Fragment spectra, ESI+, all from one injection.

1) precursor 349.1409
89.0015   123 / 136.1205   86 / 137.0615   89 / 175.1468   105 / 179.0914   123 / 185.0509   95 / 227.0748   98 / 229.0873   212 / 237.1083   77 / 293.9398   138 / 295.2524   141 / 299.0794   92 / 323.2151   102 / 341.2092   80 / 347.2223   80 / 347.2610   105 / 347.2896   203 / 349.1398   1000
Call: Tentative composition C20H22NaO4+. This scan alone may not settle the call. tR 544 s.

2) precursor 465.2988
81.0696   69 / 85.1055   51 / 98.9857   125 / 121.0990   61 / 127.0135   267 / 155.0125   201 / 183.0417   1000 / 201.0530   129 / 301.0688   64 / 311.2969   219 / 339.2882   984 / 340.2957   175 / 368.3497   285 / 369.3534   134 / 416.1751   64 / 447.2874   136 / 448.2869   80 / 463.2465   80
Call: Tentative composition C23H46O7P+. Class: Glycerophospholipids. tR 546 s.
Peaks: m/z 447.2874 C23H44O6P+; m/z 339.2882 C21H39O3+; m/z 201.0530 C5H14O6P+; m/z 183.0417 C5H12O5P+; m/z 81.0696 C6H9+

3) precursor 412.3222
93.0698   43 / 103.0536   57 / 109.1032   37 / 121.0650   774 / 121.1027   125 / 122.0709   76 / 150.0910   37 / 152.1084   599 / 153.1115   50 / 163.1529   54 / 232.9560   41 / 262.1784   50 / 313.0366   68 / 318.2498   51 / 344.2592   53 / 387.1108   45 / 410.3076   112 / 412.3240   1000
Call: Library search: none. No formula scored well. Small ions: 121.0650 C8H9O+, 103.0536 C8H7+, 93.0698 C7H9+. tR 547 s.

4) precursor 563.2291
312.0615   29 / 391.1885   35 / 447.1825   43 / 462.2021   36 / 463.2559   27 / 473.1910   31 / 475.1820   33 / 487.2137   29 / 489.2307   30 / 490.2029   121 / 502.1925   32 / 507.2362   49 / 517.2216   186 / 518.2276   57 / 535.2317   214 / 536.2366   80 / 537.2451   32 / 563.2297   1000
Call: Tentative composition C33H31N4O5+. tR 539 s.
Peaks: m/z 563.2297 C33H31N4O5+ (precursor); m/z 535.2317 C32H31N4O4+; m/z 517.2216 C32H29N4O3+; m/z 490.2029 C32H28NO4+; m/z 487.2137 C31H27N4O2+; m/z 447.1825 C28H23N4O2+; m/z 312.0615 C15H10N3O5+

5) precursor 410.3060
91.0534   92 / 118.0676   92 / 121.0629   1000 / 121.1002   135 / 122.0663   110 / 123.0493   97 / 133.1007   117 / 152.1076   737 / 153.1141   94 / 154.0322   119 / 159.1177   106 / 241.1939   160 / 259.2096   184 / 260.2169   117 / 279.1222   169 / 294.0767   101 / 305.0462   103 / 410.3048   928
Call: C27H40NO2+; most likely C27H39NO2 as [M+H]+. No structure assigned. tR 539 s.

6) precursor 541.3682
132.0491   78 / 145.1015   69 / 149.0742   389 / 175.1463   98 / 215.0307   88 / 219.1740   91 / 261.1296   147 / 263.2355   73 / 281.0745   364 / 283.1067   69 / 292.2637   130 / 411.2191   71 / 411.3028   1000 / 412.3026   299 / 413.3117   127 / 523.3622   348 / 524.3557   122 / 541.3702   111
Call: Tentative composition C29H53N2O5S+. tR 544 s.
Peaks: m/z 541.3702 C29H53N2O5S+ (precursor); m/z 412.3026 C27H42NS+; m/z 411.3028 C23H43N2O2S+; m/z 411.2191 C22H35O5S+; m/z 292.2637 C19H34NO+; m/z 261.1296 C16H21OS+; m/z 219.1740 C15H23O+; m/z 149.0742 C5H13N2OS+; m/z 145.1015 C11H13+

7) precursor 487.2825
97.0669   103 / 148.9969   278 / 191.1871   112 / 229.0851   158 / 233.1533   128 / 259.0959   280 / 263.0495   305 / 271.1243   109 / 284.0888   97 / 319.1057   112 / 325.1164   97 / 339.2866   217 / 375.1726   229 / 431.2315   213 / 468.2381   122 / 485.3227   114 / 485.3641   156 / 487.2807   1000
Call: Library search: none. No formula scored well. tR 537 s.

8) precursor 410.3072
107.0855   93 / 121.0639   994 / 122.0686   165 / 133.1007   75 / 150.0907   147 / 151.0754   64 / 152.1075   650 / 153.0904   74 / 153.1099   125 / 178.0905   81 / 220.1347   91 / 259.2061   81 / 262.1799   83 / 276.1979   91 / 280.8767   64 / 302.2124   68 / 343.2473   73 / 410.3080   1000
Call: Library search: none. No formula scored well. Small ions: 152.1075 C9H14NO+, 133.1007 C10H13+, 107.0855 C8H11+. tR 537 s.

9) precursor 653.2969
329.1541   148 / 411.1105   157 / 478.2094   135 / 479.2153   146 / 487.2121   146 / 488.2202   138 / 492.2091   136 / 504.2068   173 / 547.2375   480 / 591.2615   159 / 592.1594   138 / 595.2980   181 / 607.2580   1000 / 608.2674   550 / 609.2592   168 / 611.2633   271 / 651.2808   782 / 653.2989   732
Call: Tentative composition C37H41N4O7+. tR 548 s.
Peaks: m/z 653.2989 C37H41N4O7+ (precursor); m/z 611.2633 C35H37N3O7+•; m/z 609.2592 C36H37N2O7+; m/z 607.2580 C35H35N4O6+; m/z 591.2615 C35H35N4O5+; m/z 547.2375 C35H33NO5+•; m/z 504.2068 C35H26N3O+; m/z 479.2153 C27H31N2O6+; m/z 478.2094 C27H30N2O6+•; m/z 329.1541 C23H21O2+

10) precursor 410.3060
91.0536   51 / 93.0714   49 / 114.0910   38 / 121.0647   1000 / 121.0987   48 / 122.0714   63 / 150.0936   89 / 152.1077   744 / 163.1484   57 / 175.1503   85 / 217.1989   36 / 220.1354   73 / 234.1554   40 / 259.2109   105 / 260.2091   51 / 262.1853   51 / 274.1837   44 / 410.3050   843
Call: Tentative composition C27H40NO2+. This scan alone may not settle the call. tR 536 s.
Peaks: m/z 410.3050 C27H40NO2+ (precursor); m/z 163.1484 C12H19+; m/z 152.1077 C9H14NO+; m/z 121.0647 C8H9O+; m/z 91.0536 C7H7+

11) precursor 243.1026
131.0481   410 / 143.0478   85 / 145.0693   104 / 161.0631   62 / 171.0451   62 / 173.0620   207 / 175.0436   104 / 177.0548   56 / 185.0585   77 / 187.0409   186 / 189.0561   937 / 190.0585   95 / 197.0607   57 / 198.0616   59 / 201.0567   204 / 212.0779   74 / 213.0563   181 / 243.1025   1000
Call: The ion is C15H15O3+. This scan alone may not settle the call. tR 548 s.

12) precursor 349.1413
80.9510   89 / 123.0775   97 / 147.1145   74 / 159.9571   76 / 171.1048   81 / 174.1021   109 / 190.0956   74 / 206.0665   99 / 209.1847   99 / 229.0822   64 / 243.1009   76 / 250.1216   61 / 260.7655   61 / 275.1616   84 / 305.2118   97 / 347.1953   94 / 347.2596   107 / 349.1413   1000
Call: Tentative composition C20H22NaO4+. This scan alone may not settle the call. tR 542 s.

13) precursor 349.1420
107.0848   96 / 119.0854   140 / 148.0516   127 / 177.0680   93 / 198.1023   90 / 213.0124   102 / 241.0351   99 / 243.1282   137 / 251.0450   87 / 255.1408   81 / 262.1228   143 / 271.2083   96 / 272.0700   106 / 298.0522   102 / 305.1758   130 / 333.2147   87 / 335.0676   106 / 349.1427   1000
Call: Tentative composition C20H22NaO4+. This scan alone may not settle the call. tR 546 s.

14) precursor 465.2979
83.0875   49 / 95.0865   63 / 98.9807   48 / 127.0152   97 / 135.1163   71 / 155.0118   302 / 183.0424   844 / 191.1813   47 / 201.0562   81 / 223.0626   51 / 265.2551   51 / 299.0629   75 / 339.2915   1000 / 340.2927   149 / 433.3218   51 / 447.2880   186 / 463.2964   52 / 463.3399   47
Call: Tentative composition C23H46O7P+. This scan alone may not settle the call. tR 543 s.

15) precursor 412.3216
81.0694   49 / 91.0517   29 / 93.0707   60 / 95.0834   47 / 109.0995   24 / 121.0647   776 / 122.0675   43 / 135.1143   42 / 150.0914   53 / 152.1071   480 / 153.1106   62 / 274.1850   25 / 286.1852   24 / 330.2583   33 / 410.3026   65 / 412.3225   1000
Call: The ion is C27H42NO2+. This scan alone may not settle the call. tR 548 s.
Peaks: m/z 412.3225 C27H42NO2+ (precursor); m/z 152.1071 C9H14NO+; m/z 150.0914 C9H12NO+; m/z 121.0647 C8H9O+; m/z 93.0707 C7H9+; m/z 81.0694 C6H9+

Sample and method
Organism: Citrus sinensis
Acquired on: maXis 4G
Preparation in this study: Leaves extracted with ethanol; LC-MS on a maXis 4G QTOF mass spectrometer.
Sample: extract: ethanol; method: maXis 4G LC-MS; material: leaf
Title: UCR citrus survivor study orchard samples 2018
